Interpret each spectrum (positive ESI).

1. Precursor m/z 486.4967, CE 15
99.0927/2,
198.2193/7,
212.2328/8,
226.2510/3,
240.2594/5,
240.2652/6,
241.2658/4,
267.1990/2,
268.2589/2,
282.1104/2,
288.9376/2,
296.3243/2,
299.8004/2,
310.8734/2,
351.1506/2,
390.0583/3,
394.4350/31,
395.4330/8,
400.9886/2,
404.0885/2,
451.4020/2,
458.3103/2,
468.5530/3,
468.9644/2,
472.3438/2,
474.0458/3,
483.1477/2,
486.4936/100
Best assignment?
Tentative formulas, best first: C34H64N+ 0.09. Mass differences fit C3H9NO2 to 395.4330. Low-mass fragments fit 99.0927 C5H11N2+. Elutes at 21.7 min.

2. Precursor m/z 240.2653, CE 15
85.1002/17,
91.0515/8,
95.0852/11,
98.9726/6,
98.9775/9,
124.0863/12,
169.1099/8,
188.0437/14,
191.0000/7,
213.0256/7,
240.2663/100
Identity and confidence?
The ion is C16H34N+. May be an in-source fragment. Elutes at 21.7 min.

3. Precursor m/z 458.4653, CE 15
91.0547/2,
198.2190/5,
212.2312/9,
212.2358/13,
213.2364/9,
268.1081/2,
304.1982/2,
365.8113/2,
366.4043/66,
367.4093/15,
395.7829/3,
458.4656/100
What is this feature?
Ion formula probably C32H60N+. A better scan would help confirm this. (p = 0.72). Elutes at 21.7 min.
Ranked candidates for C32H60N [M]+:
  0.24 benzyl-didodecyl-methylazanium, CCCCCCCCCCCC[N+](C)(CCCCCCCCCCCC)Cc1ccccc1
  0.13 benzyl-dimethyl-tricosylazanium, CCCCCCCCCCCCCCCCCCCCCCC[N+](C)(C)Cc1ccccc1
  0.63 none of these
Assigned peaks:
  m/z 458.4656 C32H60N+ precursor
  m/z 366.4043 C25H52N+ (loss of C7H8)
  m/z 212.2358 C14H30N+
  m/z 198.2190 C13H28N+

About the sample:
Acquired on: Waters SYNAPT G2-S
